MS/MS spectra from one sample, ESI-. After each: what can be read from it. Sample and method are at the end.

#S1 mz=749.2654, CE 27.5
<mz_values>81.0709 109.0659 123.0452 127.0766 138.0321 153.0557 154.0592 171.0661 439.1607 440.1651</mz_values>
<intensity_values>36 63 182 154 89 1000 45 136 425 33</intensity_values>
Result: Likely formula C36H46O17 ([M-H]-, ion C36H45O17-). (p = 0.90).
Peak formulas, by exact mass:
  171.0661: C8H11O4-
  153.0557: C8H9O3-
  127.0766: C7H11O2-
  123.0452: C7H7O2-
  109.0659: C7H9O-

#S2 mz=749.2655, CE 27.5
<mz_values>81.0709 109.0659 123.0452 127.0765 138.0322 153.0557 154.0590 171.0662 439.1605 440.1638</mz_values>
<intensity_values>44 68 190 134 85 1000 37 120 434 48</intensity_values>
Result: Likely formula C36H46O17 ([M-H]-, ion C36H45O17-). (p = 0.90).
Peak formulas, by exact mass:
  171.0662: C8H11O4-
  153.0557: C8H9O3-
  127.0765: C7H11O2-
  123.0452: C7H7O2-
  109.0659: C7H9O-
  81.0709: C6H9-

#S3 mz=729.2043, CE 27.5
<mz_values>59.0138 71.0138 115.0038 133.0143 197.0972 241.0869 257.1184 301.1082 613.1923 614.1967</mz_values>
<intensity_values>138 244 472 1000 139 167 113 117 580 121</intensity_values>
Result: Ion formula probably C35H37O17-. (p = 0.78).
Peak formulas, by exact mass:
  301.1082: C17H17O5-
  257.1184: C16H17O3-
  241.0869: C15H13O3-
  197.0972: C14H13O-
  133.0143: C4H5O5-
  115.0038: C4H3O4-
  71.0138: C3H3O2-
  59.0138: C2H3O2-

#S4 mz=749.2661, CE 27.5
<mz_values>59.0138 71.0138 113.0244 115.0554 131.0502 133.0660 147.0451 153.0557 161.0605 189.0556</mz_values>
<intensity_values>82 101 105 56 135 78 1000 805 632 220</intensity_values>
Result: Likely formula C36H46O17 ([M-H]-, ion C36H45O17-). Class: Organooxygen compounds. (p = 0.84).
Peak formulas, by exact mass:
  189.0556: C11H9O3-
  161.0605: C10H9O2-
  153.0557: C8H9O3-
  147.0451: C9H7O2-
  133.0660: C9H9O-
  131.0502: C9H7O-
  115.0554: C9H7-
  113.0244: C5H5O3-
  71.0138: C3H3O2-
  59.0138: C2H3O2-

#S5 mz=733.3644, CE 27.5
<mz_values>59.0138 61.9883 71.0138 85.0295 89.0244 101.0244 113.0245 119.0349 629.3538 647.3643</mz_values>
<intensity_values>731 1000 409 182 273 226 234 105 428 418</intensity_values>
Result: Ion formula probably C35H57O16-. (p = 0.84).
Peak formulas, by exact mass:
  119.0349: C4H7O4-
  113.0245: C5H5O3-
  101.0244: C4H5O3-
  89.0244: C3H5O3-
  85.0295: C4H5O2-
  71.0138: C3H3O2-
  59.0138: C2H3O2-

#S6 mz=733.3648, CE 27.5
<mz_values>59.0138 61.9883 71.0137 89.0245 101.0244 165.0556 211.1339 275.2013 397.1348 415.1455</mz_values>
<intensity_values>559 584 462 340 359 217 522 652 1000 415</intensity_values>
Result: Fragments with one fitting formula: 101.0244 C4H5O3-, 89.0245 C3H5O3-, 71.0137 C3H3O2-, 59.0138 C2H3O2-. Often a marker: 89.0245 (lactate); isomers are possible.

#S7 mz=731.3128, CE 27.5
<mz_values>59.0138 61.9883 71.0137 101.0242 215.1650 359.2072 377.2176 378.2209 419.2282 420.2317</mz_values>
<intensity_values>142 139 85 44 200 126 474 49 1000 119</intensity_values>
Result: Fragments with one fitting formula: 71.0137 C3H3O2-, 59.0138 C2H3O2-.

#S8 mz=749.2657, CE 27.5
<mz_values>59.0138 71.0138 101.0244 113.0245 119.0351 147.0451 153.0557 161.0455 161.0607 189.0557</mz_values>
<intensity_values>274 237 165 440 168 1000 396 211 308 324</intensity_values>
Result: Likely formula C36H46O17 ([M-H]-, ion C36H45O17-). Class: Organooxygen compounds. (p = 0.84).
Peak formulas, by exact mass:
  189.0557: C11H9O3-
  161.0607: C10H9O2-
  161.0455: C6H9O5-
  153.0557: C8H9O3-
  147.0451: C9H7O2-
  119.0351: C4H7O4-
  113.0245: C5H5O3-
  101.0244: C4H5O3-
  71.0138: C3H3O2-
  59.0138: C2H3O2-

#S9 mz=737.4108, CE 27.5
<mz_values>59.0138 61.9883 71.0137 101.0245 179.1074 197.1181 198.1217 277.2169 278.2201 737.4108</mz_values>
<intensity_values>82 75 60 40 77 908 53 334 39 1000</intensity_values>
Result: Likely formula C39H62O13 ([M-H]-, ion C39H61O13-). (p = 0.77).
Peak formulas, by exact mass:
  737.4108: precursor
  197.1181: C11H17O3-
  179.1074: C11H15O2-
  101.0245: C4H5O3-
  71.0137: C3H3O2-
  59.0138: C2H3O2-

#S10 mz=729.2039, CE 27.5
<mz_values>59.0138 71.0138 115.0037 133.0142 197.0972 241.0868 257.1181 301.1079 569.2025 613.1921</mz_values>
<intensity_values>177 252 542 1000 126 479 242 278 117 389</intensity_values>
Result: Likely formula C35H38O17 ([M-H]-, ion C35H37O17-). (p = 0.78).
Peak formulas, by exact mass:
  241.0868: C15H13O3-
  197.0972: C14H13O-
  133.0142: C4H5O5-
  115.0037: C4H3O4-
  71.0138: C3H3O2-
  59.0138: C2H3O2-

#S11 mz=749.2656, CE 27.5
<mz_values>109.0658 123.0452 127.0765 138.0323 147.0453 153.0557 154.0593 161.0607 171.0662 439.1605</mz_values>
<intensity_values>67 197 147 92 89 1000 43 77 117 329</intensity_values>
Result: Likely formula C36H46O17 ([M-H]-, ion C36H45O17-). (p = 0.90).
Peak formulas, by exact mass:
  171.0662: C8H11O4-
  161.0607: C10H9O2-
  153.0557: C8H9O3-
  147.0453: C9H7O2-
  127.0765: C7H11O2-
  123.0452: C7H7O2-
  109.0658: C7H9O-

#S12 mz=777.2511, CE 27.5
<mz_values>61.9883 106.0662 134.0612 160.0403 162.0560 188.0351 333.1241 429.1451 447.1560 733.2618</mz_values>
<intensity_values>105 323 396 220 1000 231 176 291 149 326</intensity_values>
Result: Mass differences fit CO2 to 733.2618. Fragments with one fitting formula: 134.0612 C8H8NO-, 106.0662 C7H8N-.

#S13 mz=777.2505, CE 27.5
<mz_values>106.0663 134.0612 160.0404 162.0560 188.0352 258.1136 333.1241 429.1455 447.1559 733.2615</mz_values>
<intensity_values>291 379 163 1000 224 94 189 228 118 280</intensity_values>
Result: Mass differences fit CO2 to 733.2615. Fragments with one fitting formula: 134.0612 C8H8NO-, 106.0663 C7H8N-.

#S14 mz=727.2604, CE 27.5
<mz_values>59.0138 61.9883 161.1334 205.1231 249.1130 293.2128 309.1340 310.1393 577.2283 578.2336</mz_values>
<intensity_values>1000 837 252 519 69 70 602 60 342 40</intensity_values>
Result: Ion formula probably C37H43O15-.

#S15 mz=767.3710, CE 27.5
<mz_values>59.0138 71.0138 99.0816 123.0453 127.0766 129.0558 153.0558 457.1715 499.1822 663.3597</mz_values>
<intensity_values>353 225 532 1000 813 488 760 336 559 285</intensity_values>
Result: Ion formula probably C35H59O18-. (p = 0.63).
Peak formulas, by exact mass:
  457.1715: C21H29O11-
  153.0558: C8H9O3-
  129.0558: C6H9O3-
  127.0766: C7H11O2-
  123.0453: C7H7O2-
  99.0816: C6H11O-
  71.0138: C3H3O2-
  59.0138: C2H3O2-

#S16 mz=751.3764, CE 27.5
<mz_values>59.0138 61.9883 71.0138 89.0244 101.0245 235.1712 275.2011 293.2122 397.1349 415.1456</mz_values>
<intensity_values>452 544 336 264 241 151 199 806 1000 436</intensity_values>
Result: Fragments with one fitting formula: 101.0245 C4H5O3-, 89.0244 C3H5O3-, 71.0138 C3H3O2-, 59.0138 C2H3O2-. Often a marker: 89.0244 (lactate); isomers are possible.

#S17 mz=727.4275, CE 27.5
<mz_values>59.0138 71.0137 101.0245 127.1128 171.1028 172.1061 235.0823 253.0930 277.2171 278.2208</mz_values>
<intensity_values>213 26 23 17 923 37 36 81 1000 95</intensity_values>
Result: Fragments with one fitting formula: 171.1028 C9H15O3-, 59.0138 C2H3O2-.

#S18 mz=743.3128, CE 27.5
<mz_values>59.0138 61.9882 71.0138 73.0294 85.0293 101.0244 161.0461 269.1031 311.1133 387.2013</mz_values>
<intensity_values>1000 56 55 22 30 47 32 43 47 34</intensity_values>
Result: Ion formula probably C35H51O17-. (p = 0.83).
Peak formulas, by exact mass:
  269.1031: C13H17O6-
  101.0244: C4H5O3-
  71.0138: C3H3O2-
  59.0138: C2H3O2-

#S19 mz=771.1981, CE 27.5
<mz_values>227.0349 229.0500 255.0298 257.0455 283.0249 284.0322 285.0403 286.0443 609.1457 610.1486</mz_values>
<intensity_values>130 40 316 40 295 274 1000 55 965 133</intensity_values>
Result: Composition C33H39O21-; not identified further.

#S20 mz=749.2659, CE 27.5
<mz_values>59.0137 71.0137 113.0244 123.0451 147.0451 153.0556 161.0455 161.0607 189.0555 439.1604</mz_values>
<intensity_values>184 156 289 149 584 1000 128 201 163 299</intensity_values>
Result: Likely formula C36H46O17 ([M-H]-, ion C36H45O17-). Class: Organooxygen compounds. (p = 0.84).
Peak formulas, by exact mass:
  189.0555: C11H9O3-
  161.0607: C10H9O2-
  161.0455: C6H9O5-
  153.0556: C8H9O3-
  147.0451: C9H7O2-
  123.0451: C7H7O2-
  113.0244: C5H5O3-
  71.0137: C3H3O2-
  59.0137: C2H3O2-

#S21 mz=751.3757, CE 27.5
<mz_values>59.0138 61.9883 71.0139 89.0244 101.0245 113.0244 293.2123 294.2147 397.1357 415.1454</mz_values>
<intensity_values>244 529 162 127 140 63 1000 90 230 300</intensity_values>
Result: Fragments with one fitting formula: 113.0244 C5H5O3-, 101.0245 C4H5O3-, 89.0244 C3H5O3-, 71.0139 C3H3O2-, 59.0138 C2H3O2-.

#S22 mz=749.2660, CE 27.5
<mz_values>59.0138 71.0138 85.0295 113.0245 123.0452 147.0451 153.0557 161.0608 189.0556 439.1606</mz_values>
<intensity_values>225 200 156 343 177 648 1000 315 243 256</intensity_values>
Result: Likely formula C36H46O17 ([M-H]-, ion C36H45O17-). Class: Organooxygen compounds. (p = 0.84).
Peak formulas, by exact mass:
  189.0556: C11H9O3-
  161.0608: C10H9O2-
  153.0557: C8H9O3-
  147.0451: C9H7O2-
  123.0452: C7H7O2-
  113.0245: C5H5O3-
  85.0295: C4H5O2-
  71.0138: C3H3O2-
  59.0138: C2H3O2-

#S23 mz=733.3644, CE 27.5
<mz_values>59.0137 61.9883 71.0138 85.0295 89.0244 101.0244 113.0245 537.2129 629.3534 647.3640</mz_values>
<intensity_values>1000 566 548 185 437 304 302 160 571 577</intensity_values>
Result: Ion formula probably C35H57O16-. (p = 0.84).
Peak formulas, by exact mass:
  113.0245: C5H5O3-
  101.0244: C4H5O3-
  89.0244: C3H5O3-
  85.0295: C4H5O2-
  71.0138: C3H3O2-
  59.0137: C2H3O2-

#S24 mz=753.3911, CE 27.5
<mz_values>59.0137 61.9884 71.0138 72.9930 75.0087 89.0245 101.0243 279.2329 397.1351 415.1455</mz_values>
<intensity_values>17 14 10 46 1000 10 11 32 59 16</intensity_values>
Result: Candidate ion formulas, none certain: C48H53N2O6- 0.24. Fragments with one fitting formula: 75.0087 C2H3O3-.

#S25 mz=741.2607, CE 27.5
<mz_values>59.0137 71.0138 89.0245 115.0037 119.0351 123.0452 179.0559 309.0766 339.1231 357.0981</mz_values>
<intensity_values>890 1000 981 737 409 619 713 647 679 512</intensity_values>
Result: Likely formula C34H46O18 ([M-H]-, ion C34H45O18-). (p = 0.77).
Peak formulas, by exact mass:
  357.0981: C19H17O7-
  179.0559: C6H11O6-
  123.0452: C7H7O2-
  119.0351: C4H7O4-
  115.0037: C4H3O4-
  89.0245: C3H5O3-
  71.0138: C3H3O2-
  59.0137: C2H3O2-

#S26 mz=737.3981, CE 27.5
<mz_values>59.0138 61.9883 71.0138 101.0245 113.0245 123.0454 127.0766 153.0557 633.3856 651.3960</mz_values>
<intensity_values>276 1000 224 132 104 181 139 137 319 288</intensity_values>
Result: Composition C35H61O16-; not identified further. (p = 0.91).
Peak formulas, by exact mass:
  633.3856: C32H57O12- (loss of C3H4O4)
  153.0557: C8H9O3-
  127.0766: C7H11O2-
  123.0454: C7H7O2-
  113.0245: C5H5O3-
  101.0245: C4H5O3-
  71.0138: C3H3O2-
  59.0138: C2H3O2-

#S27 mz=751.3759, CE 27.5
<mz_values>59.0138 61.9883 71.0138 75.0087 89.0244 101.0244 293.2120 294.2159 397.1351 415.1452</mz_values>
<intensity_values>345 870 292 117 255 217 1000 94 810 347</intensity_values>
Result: Fragments with one fitting formula: 101.0244 C4H5O3-, 89.0244 C3H5O3-, 75.0087 C2H3O3-, 71.0138 C3H3O2-, 59.0138 C2H3O2-. Often a marker: 89.0244 (lactate); isomers are possible.

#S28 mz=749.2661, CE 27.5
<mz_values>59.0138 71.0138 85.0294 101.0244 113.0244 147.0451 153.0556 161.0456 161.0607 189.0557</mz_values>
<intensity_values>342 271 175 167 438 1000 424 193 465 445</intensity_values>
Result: Likely formula C36H46O17 ([M-H]-, ion C36H45O17-). Class: Organooxygen compounds. (p = 0.84).
Peak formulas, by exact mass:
  189.0557: C11H9O3-
  161.0607: C10H9O2-
  161.0456: C6H9O5-
  153.0556: C8H9O3-
  147.0451: C9H7O2-
  113.0244: C5H5O3-
  101.0244: C4H5O3-
  85.0294: C4H5O2-
  71.0138: C3H3O2-
  59.0138: C2H3O2-

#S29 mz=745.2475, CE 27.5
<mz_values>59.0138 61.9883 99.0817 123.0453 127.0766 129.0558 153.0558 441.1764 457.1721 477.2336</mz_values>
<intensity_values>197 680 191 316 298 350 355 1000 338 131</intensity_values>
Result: Fragments with one fitting formula: 153.0558 C8H9O3-, 129.0558 C6H9O3-, 127.0766 C7H11O2-, 123.0453 C7H7O2-, 99.0817 C6H11O-, 59.0138 C2H3O2-.

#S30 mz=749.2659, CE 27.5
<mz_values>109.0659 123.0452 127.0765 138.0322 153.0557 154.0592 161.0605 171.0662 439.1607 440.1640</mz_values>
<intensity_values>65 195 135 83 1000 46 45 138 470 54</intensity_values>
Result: Likely formula C36H46O17 ([M-H]-, ion C36H45O17-). (p = 0.90).
Peak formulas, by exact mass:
  171.0662: C8H11O4-
  161.0605: C10H9O2-
  153.0557: C8H9O3-
  127.0765: C7H11O2-
  123.0452: C7H7O2-
  109.0659: C7H9O-

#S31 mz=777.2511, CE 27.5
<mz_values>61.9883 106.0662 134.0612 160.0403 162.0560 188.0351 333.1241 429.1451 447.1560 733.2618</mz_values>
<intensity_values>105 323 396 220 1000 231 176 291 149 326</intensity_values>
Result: Mass differences fit CO2 to 733.2618. Fragments with one fitting formula: 134.0612 C8H8NO-, 106.0662 C7H8N-.

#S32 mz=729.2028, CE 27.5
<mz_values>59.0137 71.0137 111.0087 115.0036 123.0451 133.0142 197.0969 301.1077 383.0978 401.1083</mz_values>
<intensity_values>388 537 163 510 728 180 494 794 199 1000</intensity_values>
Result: Fragments with one fitting formula: 123.0451 C7H7O2-, 115.0036 C4H3O4-, 111.0087 C5H3O3-, 71.0137 C3H3O2-, 59.0137 C2H3O2-.

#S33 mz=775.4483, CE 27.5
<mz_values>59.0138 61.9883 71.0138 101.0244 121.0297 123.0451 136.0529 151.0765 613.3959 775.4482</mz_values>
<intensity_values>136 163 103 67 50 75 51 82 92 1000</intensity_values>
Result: Ion formula probably C39H67O15-. (p = 0.78).
Peak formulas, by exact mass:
  775.4482: precursor
  613.3959: C33H57O10- (loss of C6H10O5)
  151.0765: C9H11O2-
  136.0529: C8H8O2-•
  123.0451: C7H7O2-
  121.0297: C7H5O2-
  101.0244: C4H5O3-
  71.0138: C3H3O2-
  59.0138: C2H3O2-

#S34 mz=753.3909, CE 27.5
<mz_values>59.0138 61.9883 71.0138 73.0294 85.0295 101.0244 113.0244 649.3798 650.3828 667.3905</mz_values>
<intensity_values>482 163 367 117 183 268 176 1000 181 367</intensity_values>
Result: Composition C35H61O17-; not identified further.

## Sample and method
Organism listed for the study: Bletilla striata
MS platform: Q Exactive
Data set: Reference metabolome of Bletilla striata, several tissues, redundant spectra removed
